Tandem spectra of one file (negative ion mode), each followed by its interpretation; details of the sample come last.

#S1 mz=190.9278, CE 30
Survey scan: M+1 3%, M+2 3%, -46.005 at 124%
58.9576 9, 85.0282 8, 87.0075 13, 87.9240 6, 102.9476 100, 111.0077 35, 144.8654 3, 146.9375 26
Likely inorganic or metal-containing ion. Estimated probability 0.80. Eluted at 36 s.

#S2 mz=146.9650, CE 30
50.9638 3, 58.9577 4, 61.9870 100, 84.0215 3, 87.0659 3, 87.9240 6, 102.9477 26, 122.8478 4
Likely inorganic or metal-containing ion. This scan alone may not settle the call. Estimated probability 0.77. Eluted at 34 s.

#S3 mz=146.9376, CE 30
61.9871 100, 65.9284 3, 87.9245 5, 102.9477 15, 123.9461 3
Likely inorganic or metal-containing ion. This scan alone may not settle the call. Estimated probability 0.78. The spectrum may be mixed. Eluted at 34 s.

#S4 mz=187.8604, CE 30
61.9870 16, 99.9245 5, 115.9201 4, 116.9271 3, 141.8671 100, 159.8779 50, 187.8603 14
Likely inorganic or metal-containing ion. Estimated probability 0.80. Eluted at 35 s.

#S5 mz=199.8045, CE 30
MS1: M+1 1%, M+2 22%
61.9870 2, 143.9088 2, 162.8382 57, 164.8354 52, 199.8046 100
Likely inorganic or metal-containing ion. This scan alone may not settle the call. Estimated probability 0.78. Eluted at 33 s.

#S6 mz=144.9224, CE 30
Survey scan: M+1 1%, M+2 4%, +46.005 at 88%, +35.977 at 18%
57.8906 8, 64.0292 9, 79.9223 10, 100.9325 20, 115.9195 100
Likely inorganic or metal-containing ion. This scan alone may not settle the call. Estimated probability 0.78. Eluted at 34 s.

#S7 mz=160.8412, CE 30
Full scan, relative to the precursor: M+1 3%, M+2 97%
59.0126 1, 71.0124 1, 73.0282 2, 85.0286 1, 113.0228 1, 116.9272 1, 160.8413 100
Likely inorganic or metal-containing ion. This scan alone may not settle the call. Estimated probability 0.78. Eluted at 37 s.

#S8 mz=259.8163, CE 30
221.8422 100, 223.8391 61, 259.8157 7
Likely inorganic or metal-containing ion. Estimated probability 0.65. Eluted at 35 s.

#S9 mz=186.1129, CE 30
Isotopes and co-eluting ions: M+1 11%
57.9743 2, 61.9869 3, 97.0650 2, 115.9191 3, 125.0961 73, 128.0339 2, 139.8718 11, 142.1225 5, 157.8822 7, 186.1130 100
Tentatively 9-amino-9-oxononanoic acid, NC(=O)CCCCCCCC(=O)O (C9H17NO3, [M-H]-). Estimated probability 0.59. Eluted at 33 s.
Peak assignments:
186.1130 = precursor
142.1225 = C8H16NO-
125.0961 = C8H13O-
Possible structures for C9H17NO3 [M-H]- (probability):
9-amino-9-oxononanoic acid, NC(=O)CCCCCCCC(=O)O, p=0.59
3-(2-amino-2-oxoethyl)-5-methylhexanoic acid, CC(C)CC(CC(N)=O)CC(=O)O, p=0.04
none of these, p=0.37

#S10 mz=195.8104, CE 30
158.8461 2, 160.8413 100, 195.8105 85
Likely inorganic or metal-containing ion. This scan alone may not settle the call. Estimated probability 0.78. Eluted at 34 s.

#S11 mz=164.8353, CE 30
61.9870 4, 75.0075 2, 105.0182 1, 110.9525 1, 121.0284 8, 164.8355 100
No confident formula. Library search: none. Eluted at 35 s.

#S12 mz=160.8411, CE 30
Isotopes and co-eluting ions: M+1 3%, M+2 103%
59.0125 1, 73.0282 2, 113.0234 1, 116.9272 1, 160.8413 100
Likely inorganic or metal-containing ion. This scan alone may not settle the call. Estimated probability 0.77. Eluted at 33 s.

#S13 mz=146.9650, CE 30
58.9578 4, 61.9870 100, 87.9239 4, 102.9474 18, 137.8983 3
Likely inorganic or metal-containing ion. This scan alone may not settle the call. Estimated probability 0.78. Eluted at 38 s.

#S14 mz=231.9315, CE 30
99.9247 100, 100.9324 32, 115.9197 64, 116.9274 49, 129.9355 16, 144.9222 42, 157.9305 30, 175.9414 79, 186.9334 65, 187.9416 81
Likely inorganic or metal-containing ion. Estimated probability 0.80. Eluted at 34 s.

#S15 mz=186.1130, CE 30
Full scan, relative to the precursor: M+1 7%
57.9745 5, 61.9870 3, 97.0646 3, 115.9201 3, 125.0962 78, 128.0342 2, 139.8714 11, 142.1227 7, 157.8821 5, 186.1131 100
Tentatively 9-amino-9-oxononanoic acid, NC(=O)CCCCCCCC(=O)O (C9H17NO3, [M-H]-). Estimated probability 0.59. Eluted at 37 s.
Peak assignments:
186.1131 = precursor
142.1227 = C8H16NO-
125.0962 = C8H13O-
Possible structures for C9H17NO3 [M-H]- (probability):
9-amino-9-oxononanoic acid, NC(=O)CCCCCCCC(=O)O, p=0.59
3-(2-amino-2-oxoethyl)-5-methylhexanoic acid, CC(C)CC(CC(N)=O)CC(=O)O, p=0.04
none of these, p=0.37

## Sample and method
Organism or sample type: Arabidopsis thaliana
Acquired on: Thermo Q Exactive HF hybrid Orbitrap
Material: plant tissue
Method: HILIC amide, negative mode
Title: Arabidopsis Nit1 knockout metabolomics
Accession: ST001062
